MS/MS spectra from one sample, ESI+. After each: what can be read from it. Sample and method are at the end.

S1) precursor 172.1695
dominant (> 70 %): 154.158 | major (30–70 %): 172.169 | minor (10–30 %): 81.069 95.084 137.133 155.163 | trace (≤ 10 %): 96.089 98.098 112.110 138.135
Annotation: Ion C10H22NO+, likely [M+H]+ of C10H21NO; structure open. This scan alone may not settle the call. RT 5.2 min.
Possible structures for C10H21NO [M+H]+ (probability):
- 3-(aminomethyl)-3,5,5-trimethylcyclohexan-1-ol, CC1(C)CC(O)CC(C)(CN)C1, p=0.32
- none of these, p=0.68
Assigned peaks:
- 81.069: C6H9+ (C4H13NO lost)
- 95.084: C7H11+ (C3H11NO lost)
- 137.133: C10H17+ (H2O + NH3 lost)
- 154.158: C10H20N+ (H2O lost)
- 172.169: precursor

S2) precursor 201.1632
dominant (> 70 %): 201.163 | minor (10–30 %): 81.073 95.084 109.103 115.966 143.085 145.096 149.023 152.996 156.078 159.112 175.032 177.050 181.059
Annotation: Tentative composition C15H21+. Possibly formed in the source. Much of the strong signal is not assigned to this ion. RT 5.3 min.

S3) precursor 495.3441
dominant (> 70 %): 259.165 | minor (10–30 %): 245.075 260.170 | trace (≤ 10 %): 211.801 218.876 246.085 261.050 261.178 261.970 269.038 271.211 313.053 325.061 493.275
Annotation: Tentative composition C30H48NaO4+. RT 5.3 min.
Assigned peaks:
- 259.165: C15H24NaO2+

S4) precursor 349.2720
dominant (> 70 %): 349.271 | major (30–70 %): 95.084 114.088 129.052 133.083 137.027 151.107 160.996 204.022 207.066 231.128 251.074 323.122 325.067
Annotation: Tentative composition C20H38NaO3+. Another ion of the same compound would help confirm this. Much of the strong signal is not assigned to this ion. RT 5.5 min.

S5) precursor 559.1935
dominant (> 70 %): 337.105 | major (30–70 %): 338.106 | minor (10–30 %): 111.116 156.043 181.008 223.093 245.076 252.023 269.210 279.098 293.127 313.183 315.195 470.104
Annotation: Small ions: 111.116 C8H15+. RT 5.6 min.

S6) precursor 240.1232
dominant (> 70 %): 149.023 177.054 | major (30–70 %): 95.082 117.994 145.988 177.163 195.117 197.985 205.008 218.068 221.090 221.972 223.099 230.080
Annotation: Tentative composition C12H18NO4+. Much of the strong signal is not assigned to this ion. RT 5.7 min.

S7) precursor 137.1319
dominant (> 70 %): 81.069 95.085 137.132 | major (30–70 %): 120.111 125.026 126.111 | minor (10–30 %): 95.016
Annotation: Tentative composition C10H17+. RT 5.7 min.
Assigned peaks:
- 81.069: C6H9+ (C4H8 lost)
- 95.085: C7H11+ (C3H6 lost)
- 137.132: precursor

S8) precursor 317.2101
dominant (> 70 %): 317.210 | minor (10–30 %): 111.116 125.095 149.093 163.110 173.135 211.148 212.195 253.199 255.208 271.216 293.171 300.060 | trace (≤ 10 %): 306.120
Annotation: Small ions: 111.116 C8H15+. RT 5.7 min.

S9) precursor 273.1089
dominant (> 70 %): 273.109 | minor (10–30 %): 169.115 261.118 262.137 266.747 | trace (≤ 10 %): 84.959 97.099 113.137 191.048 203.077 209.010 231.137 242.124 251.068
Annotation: The ion is C14H18NaO4+. Another ion of the same compound would help confirm this. RT 5.7 min.

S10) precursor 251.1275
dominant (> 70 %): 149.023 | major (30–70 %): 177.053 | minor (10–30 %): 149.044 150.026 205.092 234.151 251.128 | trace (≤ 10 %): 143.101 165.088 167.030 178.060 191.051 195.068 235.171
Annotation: Ion C14H19O4+, likely [M+H]+ of C14H18O4; structure open. Much of the strong signal is not assigned to this ion. RT 5.7 min.

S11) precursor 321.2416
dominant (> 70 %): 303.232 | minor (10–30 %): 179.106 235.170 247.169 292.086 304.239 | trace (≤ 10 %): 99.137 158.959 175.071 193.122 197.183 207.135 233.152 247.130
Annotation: Ion C20H33O3+, likely [M+H]+ of C20H32O3; structure open. RT 5.8 min.
Possible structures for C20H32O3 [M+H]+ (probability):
- 6-Oxocativic acid, CC1=CC(=O)C2C(C)(C)CCCC2(C)C1CCC(C)CC(=O)O, p=0.14
- none of these, p=0.86
Assigned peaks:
- 179.106: C11H15O2+ (C9H18O lost)
- 193.122: C12H17O2+ (C8H16O lost)
- 233.152: C15H21O2+ (C5H12O lost)
- 235.170: C15H23O2+ (C5H10O lost)
- 247.169: C16H23O2+ (C4H10O lost)
- 303.232: C20H31O2+ (H2O lost)

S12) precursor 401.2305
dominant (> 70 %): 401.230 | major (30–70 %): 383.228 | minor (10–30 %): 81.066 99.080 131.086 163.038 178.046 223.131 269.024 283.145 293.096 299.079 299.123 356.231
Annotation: Tentative composition C22H34NaO5+. This spectrum alone may not be enough to confirm it. Much of the strong signal is not assigned to this ion. RT 5.8 min.

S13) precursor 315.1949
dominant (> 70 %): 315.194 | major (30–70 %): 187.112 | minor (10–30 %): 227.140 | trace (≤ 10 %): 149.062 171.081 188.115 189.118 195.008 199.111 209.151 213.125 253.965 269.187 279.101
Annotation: [M+H]+ of C20H26O3; a weak lead is CC(C)c1ccc2c(c1)C(=O)CC1C(C)(C(=O)O)CCCC21C or something close to it. RT 5.9 min.

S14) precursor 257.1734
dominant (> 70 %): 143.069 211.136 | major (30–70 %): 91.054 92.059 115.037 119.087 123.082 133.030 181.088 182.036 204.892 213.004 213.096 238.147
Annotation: Unassigned. RT 5.9 min.

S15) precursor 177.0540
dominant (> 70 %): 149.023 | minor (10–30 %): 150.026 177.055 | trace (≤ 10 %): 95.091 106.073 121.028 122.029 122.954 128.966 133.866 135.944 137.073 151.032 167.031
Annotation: Tentative composition C10H9O3+. This spectrum alone may not be enough to confirm it. RT 5.9 min.
Possible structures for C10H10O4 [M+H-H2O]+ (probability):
- Monoethyl phthalate, CCOC(=O)c1ccccc1C(=O)O, p=0.23
- none of these, p=0.77
Assigned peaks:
- 121.028: C7H5O2+ (C3H4O lost)
- 149.023: C8H5O3+ (C2H4 lost)
- 177.055: precursor

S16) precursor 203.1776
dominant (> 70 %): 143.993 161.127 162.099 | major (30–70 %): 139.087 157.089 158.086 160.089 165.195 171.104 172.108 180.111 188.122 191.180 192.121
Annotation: Tentative composition C15H23+. This scan alone may not settle the call. Much of the strong signal is not assigned to this ion. RT 5.9 min.

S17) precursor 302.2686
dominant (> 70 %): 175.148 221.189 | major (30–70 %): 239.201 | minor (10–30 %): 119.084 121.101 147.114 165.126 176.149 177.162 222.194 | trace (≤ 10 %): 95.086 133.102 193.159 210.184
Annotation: Small ions: 95.086 C7H11+. Ranked ion formulas (unconfirmed): C17H36NO3+ 0.37. RT 5.9 min.

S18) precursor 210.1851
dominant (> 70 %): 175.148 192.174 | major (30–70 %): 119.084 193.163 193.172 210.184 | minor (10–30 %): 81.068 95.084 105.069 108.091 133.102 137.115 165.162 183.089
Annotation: Ion C13H24NO+, likely [M+H]+ of C13H23NO; structure open. RT 5.9 min.

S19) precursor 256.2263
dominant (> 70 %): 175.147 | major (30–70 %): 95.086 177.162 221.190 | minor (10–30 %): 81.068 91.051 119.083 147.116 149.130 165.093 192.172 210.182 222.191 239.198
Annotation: Tentative composition C15H30NO2+. Much of the strong signal is not assigned to this ion. RT 5.9 min.

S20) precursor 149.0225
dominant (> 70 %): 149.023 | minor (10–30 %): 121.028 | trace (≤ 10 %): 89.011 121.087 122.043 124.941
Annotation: Tentative composition C8H5O3+. This scan alone may not settle the call. RT 6.0 min.

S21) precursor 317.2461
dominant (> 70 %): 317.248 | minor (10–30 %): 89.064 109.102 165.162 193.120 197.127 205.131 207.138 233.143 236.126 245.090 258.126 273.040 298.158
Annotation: Small ions: 109.102 C8H13+. RT 6.1 min.

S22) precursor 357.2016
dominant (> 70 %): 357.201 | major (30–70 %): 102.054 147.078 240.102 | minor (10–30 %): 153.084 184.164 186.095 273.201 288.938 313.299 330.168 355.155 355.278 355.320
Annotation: Small ions: 102.054 C4H8NO2+. RT 6.1 min.

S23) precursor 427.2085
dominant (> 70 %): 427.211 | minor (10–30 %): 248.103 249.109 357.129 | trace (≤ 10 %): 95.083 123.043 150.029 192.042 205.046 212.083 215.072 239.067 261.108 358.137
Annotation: Tentative composition C25H31O6+. RT 6.1 min.

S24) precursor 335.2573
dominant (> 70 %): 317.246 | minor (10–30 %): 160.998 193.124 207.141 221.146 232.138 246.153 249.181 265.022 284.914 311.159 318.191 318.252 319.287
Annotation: Tentative composition C21H35O3+. Much of the strong signal is not assigned to this ion. RT 6.2 min.

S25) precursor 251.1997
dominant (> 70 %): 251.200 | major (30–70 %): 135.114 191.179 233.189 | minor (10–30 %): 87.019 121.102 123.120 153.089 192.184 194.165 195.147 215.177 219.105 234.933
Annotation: Tentative composition C16H27O2+. Much of the strong signal is not assigned to this ion. RT 6.3 min.

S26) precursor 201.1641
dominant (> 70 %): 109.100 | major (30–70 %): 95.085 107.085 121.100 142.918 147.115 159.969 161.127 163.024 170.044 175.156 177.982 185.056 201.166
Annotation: No annotation. RT 6.3 min.

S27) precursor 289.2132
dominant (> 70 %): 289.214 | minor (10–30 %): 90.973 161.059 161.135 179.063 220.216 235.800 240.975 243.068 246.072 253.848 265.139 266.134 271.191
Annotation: Tentative composition C17H30NaO2+. Another ion of the same compound would help confirm this. Much of the strong signal is not assigned to this ion. RT 6.4 min.

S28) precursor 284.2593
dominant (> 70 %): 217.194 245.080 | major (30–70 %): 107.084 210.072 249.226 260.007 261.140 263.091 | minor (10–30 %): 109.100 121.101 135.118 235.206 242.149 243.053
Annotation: Tentative composition C17H34NO2+. Much of the strong signal is not assigned to this ion. RT 6.4 min.

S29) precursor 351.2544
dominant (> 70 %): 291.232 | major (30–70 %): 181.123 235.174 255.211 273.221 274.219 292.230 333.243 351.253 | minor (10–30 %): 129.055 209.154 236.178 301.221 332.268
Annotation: Tentative composition C21H35O4+. Much of the strong signal is not assigned to this ion. RT 6.5 min.

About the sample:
Organism listed for the study: Homo sapiens
Acquired on: maXis
Sample metadata: method: UPLC-Q-TOF maXis positive mode; material: personal beauty product
Dataset: Personal Beauty products used during T0 and T7-T9
Repository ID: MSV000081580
